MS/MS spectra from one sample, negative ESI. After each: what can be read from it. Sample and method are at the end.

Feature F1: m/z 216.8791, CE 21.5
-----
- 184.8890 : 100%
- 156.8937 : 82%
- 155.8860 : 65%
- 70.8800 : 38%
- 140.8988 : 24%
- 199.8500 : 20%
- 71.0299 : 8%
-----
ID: Reads as inorganic or metal-containing ion. (p = 0.80) The spectrum may be mixed. tR 748 s.

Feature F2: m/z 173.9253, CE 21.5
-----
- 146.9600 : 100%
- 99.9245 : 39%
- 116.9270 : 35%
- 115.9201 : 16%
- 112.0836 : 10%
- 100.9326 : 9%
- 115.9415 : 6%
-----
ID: Reads as inorganic or metal-containing ion. (p = 0.80). tR 749 s.

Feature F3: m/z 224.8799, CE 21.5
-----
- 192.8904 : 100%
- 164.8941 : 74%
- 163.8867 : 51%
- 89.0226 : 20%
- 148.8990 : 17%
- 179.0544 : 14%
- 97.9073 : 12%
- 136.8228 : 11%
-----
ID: Reads as inorganic or metal-containing ion. (p = 0.80). tR 749 s.

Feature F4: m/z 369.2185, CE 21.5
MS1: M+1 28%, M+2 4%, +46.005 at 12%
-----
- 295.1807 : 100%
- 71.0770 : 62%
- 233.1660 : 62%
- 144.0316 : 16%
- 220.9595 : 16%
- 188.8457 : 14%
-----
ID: Best ion formula, uncertain: C22H29N2O3-. A better scan would help confirm this. (p = 0.83). tR 750 s.
Peak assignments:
  295.1807: C19H23N2O- (C3H6O2 lost)
  233.1660: C14H21N2O- (C8H8O2 lost)

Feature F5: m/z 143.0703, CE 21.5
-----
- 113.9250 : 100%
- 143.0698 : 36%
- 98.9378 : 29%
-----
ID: Reads as inorganic or metal-containing ion. (p = 0.80) The spectrum may be mixed. tR 747 s.

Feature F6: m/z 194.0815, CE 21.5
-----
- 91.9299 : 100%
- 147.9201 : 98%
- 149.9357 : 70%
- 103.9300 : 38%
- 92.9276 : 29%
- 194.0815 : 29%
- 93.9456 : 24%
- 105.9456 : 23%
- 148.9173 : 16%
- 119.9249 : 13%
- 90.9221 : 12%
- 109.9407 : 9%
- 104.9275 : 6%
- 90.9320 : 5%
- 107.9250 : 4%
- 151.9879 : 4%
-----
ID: Reads as inorganic or metal-containing ion. (p = 0.80) The spectrum may be mixed. tR 749 s.

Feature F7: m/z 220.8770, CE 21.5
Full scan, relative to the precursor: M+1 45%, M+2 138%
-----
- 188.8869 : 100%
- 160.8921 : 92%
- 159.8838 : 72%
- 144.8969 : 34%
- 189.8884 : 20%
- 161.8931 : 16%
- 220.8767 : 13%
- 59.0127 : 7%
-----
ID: Reads as inorganic or metal-containing ion. (p = 0.80). tR 747 s.

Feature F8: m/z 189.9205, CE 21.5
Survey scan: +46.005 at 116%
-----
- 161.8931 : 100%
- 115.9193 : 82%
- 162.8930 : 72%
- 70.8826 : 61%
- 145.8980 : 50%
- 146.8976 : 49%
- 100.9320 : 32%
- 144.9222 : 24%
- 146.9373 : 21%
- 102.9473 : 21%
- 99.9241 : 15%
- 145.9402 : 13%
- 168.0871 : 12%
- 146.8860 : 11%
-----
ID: Reads as inorganic or metal-containing ion. (p = 0.80). tR 750 s.

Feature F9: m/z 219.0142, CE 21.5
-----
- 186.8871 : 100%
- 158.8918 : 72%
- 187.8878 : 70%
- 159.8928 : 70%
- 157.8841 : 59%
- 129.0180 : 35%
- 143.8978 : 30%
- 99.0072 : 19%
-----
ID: Reads as inorganic or metal-containing ion. (p = 0.80). tR 749 s.

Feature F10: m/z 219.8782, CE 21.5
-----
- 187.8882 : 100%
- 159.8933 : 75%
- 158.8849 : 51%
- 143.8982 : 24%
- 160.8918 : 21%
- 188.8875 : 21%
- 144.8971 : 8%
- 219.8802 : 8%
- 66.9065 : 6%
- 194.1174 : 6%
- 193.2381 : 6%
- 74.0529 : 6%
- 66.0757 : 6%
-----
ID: Reads as inorganic or metal-containing ion. (p = 0.80). tR 747 s.

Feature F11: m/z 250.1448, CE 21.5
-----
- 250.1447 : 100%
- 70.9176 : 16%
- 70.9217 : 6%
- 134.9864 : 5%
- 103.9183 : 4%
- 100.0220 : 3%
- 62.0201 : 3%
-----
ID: Reads as inorganic or metal-containing ion. A better scan would help confirm this. (p = 0.78). tR 750 s.

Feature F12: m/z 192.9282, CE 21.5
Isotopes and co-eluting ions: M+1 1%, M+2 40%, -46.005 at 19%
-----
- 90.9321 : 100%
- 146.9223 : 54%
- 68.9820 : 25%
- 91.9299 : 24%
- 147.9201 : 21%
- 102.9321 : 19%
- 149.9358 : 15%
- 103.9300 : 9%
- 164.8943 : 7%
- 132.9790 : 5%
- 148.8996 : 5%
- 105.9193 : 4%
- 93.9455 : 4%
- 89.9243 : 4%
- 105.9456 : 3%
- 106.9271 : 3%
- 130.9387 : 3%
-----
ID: Reads as inorganic or metal-containing ion. (p = 0.80). tR 748 s.

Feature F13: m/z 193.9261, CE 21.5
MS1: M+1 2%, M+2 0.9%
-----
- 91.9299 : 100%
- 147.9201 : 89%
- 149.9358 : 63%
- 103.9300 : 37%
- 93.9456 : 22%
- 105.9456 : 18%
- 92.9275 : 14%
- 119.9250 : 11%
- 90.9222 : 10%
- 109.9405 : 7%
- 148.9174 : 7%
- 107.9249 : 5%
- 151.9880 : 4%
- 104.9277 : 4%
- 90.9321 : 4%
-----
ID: Reads as inorganic or metal-containing ion. (p = 0.80). tR 748 s.

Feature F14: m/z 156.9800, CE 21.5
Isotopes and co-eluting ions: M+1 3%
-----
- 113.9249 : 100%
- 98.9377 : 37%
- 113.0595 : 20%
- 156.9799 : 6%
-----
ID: Reads as inorganic or metal-containing ion. (p = 0.80). tR 750 s.

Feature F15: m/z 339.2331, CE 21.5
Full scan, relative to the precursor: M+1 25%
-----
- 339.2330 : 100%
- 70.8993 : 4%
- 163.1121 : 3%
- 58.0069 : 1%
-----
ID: C23H31O2-; most likely C23H32O2 as [M-H]-. No structure assigned. tR 751 s.

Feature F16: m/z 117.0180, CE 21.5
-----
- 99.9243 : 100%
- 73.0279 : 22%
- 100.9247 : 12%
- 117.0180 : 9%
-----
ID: Reads as inorganic or metal-containing ion. (p = 0.80) The spectrum may be mixed. tR 751 s.

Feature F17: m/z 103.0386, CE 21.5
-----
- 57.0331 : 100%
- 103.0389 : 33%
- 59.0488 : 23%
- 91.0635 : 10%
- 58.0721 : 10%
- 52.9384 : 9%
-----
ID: Precursor loses CO2 to 59.0488, CH2O2 to 57.0331. tR 750 s.

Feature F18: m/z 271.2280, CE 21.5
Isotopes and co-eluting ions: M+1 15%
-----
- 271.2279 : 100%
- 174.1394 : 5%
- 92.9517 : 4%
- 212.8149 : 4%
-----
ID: Best ion formula, uncertain: C16H31O3-. tR 749 s.

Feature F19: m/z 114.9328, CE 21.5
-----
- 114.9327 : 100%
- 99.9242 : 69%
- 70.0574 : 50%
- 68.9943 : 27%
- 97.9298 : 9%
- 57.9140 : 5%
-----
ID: Reads as inorganic or metal-containing ion. A better scan would help confirm this. (p = 0.78) The spectrum may be mixed. tR 750 s.

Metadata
Organism or sample type: Solanum lycopersicum
Instrument: Thermo Q Exactive Plus Orbitrap
Extract: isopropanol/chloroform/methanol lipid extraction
Treatment: hypoxia (48 h waterlogging)
Material: roots
Method: C30 reversed phase, negative mode
Strain: Moneymaker
Data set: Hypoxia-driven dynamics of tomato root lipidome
